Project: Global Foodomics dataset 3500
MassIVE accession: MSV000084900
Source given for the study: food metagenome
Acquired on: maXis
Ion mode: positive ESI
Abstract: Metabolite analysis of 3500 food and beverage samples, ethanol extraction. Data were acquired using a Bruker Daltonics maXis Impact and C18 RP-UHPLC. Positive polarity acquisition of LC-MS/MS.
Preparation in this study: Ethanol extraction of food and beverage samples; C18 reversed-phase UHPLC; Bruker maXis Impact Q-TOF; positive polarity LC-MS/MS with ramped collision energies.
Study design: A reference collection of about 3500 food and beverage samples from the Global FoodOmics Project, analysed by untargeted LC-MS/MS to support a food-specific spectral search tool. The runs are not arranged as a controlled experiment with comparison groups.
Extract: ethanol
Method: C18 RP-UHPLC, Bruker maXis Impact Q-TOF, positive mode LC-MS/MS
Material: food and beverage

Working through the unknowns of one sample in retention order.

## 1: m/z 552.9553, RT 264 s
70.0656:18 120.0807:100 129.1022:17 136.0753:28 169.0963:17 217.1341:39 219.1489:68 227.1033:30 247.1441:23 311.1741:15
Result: Low-mass fragments fit 129.1022 C6H13N2O+, 120.0807 C8H10N+, 70.0656 C4H8N+. Commonly read as 120.0807 (phenylalanine immonium), 70.0656 (proline immonium), though other structures fit. Formula: undetermined. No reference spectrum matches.

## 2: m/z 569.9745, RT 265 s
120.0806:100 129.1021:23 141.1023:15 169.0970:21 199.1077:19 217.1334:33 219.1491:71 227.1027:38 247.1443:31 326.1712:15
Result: Low-mass fragments fit 169.0970 C8H13N2O2+, 141.1023 C7H13N2O+, 129.1021 C6H13N2O+, 120.0806 C8H10N+. Commonly read as 120.0806 (phenylalanine immonium), though other structures fit. Formula: undetermined. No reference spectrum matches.

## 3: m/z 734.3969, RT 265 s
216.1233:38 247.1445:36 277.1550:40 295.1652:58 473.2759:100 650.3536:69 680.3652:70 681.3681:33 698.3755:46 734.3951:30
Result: Precursor loses 2 H2O to 698.3755, 3 H2O to 680.3652. Formula: undetermined. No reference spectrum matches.

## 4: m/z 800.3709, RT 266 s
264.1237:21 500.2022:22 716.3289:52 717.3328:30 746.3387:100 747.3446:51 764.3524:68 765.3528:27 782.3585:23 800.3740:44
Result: Precursor loses H2O to 782.3585, 3 H2O to 746.3387. Formula: undetermined. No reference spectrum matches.

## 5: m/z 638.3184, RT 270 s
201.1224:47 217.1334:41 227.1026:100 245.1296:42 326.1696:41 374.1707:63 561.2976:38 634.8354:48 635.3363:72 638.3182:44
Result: C33H44N5O8+; most likely C33H43N5O8 as [M+H]+. No structure assigned. This scan alone may not settle the call. Estimated probability 0.90.
Ranked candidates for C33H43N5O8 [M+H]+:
- CC(C)C(NC(=O)C(CCC(=O)O)NC(=O)C1CCCN1C(=O)C(N)Cc1ccccc1)C(=O)NC(Cc1ccccc1)C(=O)O (in silico), p=18%
- not listed, p=82%
Peak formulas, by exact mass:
- 201.1224 C9H17N2O3+
- 217.1334 C13H17N2O+
- 227.1026 C10H15N2O4+
- 326.1696 C15H24N3O5+
- 374.1707 C19H24N3O5+
- 638.3182 C33H44N5O8+ precursor

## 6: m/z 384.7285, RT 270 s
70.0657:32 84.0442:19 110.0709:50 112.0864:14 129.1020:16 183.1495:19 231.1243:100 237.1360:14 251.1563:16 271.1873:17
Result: Low-mass fragments fit 129.1020 C6H13N2O+, 112.0864 C5H10N3+, 110.0709 C5H8N3+, 84.0442 C4H6NO+, 70.0657 C4H8N+. Commonly read as 110.0709 (histidine immonium), 84.0442 (glutamate or glutamine fragment), 70.0657 (proline immonium), though other structures fit. Formula: undetermined. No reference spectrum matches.

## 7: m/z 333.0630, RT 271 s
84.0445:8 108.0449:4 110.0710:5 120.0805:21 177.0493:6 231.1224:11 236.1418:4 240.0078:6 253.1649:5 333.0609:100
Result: [M+Na]+ of C12H14N4O4S, probably Sulfadimethoxine, COc1cc(NS(=O)(=O)c2ccc(N)cc2)nc(OC)n1. Class: Benzene and substituted derivatives. Another ion of the same compound would help confirm this. Estimated probability 0.74.
Peak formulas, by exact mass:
- 84.0445 C4H6NO+
- 108.0449 C6H6NO+
- 110.0710 C5H8N3+
- 120.0805 C8H10N+
- 333.0609 C12H14N4NaO4S+ precursor

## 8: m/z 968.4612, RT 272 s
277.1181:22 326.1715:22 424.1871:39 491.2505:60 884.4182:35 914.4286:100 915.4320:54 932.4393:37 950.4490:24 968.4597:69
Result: Precursor loses H2O to 950.4490, 2 H2O to 932.4393, 3 H2O to 914.4286. Formula: undetermined. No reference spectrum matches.

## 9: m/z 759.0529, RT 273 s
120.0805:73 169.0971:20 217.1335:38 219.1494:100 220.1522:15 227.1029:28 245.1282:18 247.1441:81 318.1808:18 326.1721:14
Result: Low-mass fragments fit 169.0971 C8H13N2O2+, 120.0805 C8H10N+. Commonly read as 120.0805 (phenylalanine immonium), though other structures fit. Formula: undetermined. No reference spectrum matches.

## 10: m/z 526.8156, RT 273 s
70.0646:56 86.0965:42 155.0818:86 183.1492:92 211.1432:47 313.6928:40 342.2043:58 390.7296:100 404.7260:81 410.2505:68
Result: Low-mass fragments fit 155.0818 C7H11N2O2+, 86.0965 C5H12N+, 70.0646 C4H8N+. Commonly read as 86.0965 (leucine or isoleucine immonium), 70.0646 (proline immonium), though other structures fit. Formula: undetermined. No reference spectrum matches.

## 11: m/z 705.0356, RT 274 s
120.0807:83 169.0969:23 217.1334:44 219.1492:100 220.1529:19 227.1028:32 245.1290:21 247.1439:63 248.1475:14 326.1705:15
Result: Low-mass fragments fit 169.0969 C8H13N2O2+, 120.0807 C8H10N+. Commonly read as 120.0807 (phenylalanine immonium), though other structures fit. Formula: undetermined. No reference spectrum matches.

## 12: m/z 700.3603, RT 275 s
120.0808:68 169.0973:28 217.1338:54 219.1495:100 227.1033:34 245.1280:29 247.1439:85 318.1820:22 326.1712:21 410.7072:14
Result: Low-mass fragments fit 169.0973 C8H13N2O2+, 120.0808 C8H10N+. Commonly read as 120.0808 (phenylalanine immonium), though other structures fit. Formula: undetermined. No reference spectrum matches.

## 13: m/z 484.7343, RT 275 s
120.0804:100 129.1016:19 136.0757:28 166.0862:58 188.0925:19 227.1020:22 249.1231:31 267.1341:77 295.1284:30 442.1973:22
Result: Low-mass fragments fit 136.0757 C8H10NO+, 120.0804 C8H10N+. Commonly read as 136.0757 (tyrosine immonium), 120.0804 (phenylalanine immonium), though other structures fit. Formula: undetermined. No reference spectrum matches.

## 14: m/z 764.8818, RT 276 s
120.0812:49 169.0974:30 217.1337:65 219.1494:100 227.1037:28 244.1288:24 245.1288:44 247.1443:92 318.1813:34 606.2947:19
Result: Low-mass fragments fit 169.0974 C8H13N2O2+, 120.0812 C8H10N+. Commonly read as 120.0812 (phenylalanine immonium), though other structures fit. Formula: undetermined. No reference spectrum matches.

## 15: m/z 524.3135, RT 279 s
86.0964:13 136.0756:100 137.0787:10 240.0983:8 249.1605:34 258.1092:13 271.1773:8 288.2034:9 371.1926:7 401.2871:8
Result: Low-mass fragments fit 136.0756 C8H10NO+, 86.0964 C5H12N+. Commonly read as 136.0756 (tyrosine immonium), though other structures fit. Formula: undetermined. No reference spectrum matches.

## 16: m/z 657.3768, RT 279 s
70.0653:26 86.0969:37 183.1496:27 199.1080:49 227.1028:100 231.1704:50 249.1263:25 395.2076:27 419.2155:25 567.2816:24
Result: Low-mass fragments fit 86.0969 C5H12N+, 70.0653 C4H8N+. Commonly read as 86.0969 (leucine or isoleucine immonium), 70.0653 (proline immonium), though other structures fit. Formula: undetermined. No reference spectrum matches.

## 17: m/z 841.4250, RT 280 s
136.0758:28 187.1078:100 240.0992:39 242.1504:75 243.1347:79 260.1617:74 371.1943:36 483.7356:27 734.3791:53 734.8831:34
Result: Low-mass fragments fit 136.0758 C8H10NO+. Commonly read as 136.0758 (tyrosine immonium), though other structures fit. Formula: undetermined. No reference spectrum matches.

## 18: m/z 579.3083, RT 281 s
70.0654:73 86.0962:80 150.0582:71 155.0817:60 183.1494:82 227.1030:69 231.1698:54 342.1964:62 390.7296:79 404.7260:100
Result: Low-mass fragments fit 155.0817 C7H11N2O2+, 86.0962 C5H12N+, 70.0654 C4H8N+. Commonly read as 86.0962 (leucine or isoleucine immonium), 70.0654 (proline immonium), though other structures fit. Formula: undetermined. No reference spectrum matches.

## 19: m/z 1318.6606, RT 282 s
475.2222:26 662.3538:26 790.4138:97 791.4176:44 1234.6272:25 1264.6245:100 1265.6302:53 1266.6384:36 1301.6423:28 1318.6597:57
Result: Precursor loses 3 H2O to 1264.6245. Formula: undetermined. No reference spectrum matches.

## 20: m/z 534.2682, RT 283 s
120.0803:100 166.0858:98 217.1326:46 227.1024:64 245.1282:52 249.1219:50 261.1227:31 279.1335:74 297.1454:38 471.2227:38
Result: Low-mass fragments fit 120.0803 C8H10N+. Commonly read as 120.0803 (phenylalanine immonium), though other structures fit. Formula: undetermined. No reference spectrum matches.

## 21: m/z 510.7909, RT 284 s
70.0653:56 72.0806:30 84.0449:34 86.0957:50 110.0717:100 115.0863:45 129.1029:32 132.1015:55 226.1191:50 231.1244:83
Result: Low-mass fragments fit 129.1029 C6H13N2O+, 115.0863 C5H11N2O+, 86.0957 C5H12N+, 84.0449 C4H6NO+, 72.0806 C4H10N+, 70.0653 C4H8N+. Commonly read as 86.0957 (leucine or isoleucine immonium), 84.0449 (glutamate or glutamine fragment), 70.0653 (proline immonium), though other structures fit. Formula: undetermined. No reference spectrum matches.

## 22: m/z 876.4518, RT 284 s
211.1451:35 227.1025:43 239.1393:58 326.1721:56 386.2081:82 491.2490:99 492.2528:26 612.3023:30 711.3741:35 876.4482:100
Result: Best ion formula, uncertain: C45H62N7O11+. Estimated probability 0.76.
Peak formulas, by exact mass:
- 227.1025 C10H15N2O4+
- 239.1393 C12H19N2O3+
- 612.3023 C31H42N5O8+
- 876.4482 C45H62N7O11+ precursor

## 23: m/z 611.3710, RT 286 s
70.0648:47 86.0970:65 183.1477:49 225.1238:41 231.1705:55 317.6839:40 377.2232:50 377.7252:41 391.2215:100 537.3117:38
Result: Low-mass fragments fit 86.0970 C5H12N+, 70.0648 C4H8N+. Commonly read as 86.0970 (leucine or isoleucine immonium), 70.0648 (proline immonium), though other structures fit. Formula: undetermined. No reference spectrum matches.

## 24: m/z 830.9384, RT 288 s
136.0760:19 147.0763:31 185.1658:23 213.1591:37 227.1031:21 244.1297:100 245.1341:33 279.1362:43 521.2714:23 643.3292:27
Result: Low-mass fragments fit 147.0763 C5H11N2O3+, 136.0760 C8H10NO+. Commonly read as 136.0760 (tyrosine immonium), though other structures fit. Formula: undetermined. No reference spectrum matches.

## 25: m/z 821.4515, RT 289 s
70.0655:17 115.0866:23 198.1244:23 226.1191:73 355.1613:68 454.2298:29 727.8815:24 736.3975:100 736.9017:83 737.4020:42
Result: Low-mass fragments fit 115.0866 C5H11N2O+, 70.0655 C4H8N+. Commonly read as 70.0655 (proline immonium), though other structures fit. Formula: undetermined. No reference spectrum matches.

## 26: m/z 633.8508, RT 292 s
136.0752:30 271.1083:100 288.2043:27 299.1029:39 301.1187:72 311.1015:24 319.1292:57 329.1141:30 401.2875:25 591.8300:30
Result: Formula: undetermined. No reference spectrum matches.

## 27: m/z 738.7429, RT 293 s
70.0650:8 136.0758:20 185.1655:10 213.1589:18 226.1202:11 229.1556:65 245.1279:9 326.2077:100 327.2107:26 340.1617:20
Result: Low-mass fragments fit 136.0758 C8H10NO+, 70.0650 C4H8N+. Commonly read as 136.0758 (tyrosine immonium), though other structures fit. Formula: undetermined. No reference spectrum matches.

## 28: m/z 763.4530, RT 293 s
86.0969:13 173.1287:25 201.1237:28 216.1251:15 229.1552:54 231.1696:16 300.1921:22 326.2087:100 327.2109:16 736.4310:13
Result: Low-mass fragments fit 173.1287 C8H17N2O2+, 86.0969 C5H12N+. Formula: undetermined. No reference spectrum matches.

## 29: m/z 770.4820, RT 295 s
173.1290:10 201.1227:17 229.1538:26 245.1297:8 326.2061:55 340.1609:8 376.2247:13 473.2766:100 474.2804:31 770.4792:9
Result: C40H64N7O8+; most likely C40H63N7O8 as [M+H]+. No structure assigned. Class: Polypeptides. This scan alone may not settle the call. Estimated probability 0.84.
Ranked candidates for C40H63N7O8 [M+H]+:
- CC(C)CC(NC(=O)C(Cc1ccccc1)NC(=O)C1CCCN1C(=O)C1CCCN1C(=O)C(NC(=O)C(NC(=O)C(N)C(C)C)C(C)C)C(C)C)C(=O)O (in silico), p=13%
- not listed, p=87%
Peak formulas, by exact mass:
- 173.1290 C8H17N2O2+
- 201.1227 C9H17N2O3+
- 229.1538 C11H21N2O3+
- 340.1609 C14H22N5O5+
- 376.2247 C21H26N7+
- 473.2766 C25H37N4O5+
- 770.4792 C40H64N7O8+ precursor

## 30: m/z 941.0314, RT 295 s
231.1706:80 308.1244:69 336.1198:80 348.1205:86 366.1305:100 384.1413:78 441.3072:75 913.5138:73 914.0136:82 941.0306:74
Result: Formula: undetermined. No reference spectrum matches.

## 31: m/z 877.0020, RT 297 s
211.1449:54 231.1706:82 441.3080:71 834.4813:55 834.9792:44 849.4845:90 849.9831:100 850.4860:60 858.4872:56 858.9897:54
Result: Precursor loses H2O to 858.9897. Formula: undetermined. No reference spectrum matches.

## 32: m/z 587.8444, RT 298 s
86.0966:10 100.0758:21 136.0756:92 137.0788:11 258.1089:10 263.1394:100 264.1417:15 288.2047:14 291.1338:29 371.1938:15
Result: Low-mass fragments fit 136.0756 C8H10NO+, 100.0758 C5H10NO+, 86.0966 C5H12N+. Commonly read as 136.0756 (tyrosine immonium), though other structures fit. Formula: undetermined. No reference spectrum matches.

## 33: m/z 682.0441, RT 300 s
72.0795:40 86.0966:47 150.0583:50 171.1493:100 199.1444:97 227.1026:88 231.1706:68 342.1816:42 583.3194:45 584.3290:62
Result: Low-mass fragments fit 171.1493 C9H19N2O+, 86.0966 C5H12N+. Commonly read as 86.0966 (leucine or isoleucine immonium), though other structures fit. Formula: undetermined. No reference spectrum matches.

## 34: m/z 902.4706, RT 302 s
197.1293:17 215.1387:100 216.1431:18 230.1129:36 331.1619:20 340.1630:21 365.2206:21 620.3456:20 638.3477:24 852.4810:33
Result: Formula: undetermined. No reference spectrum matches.
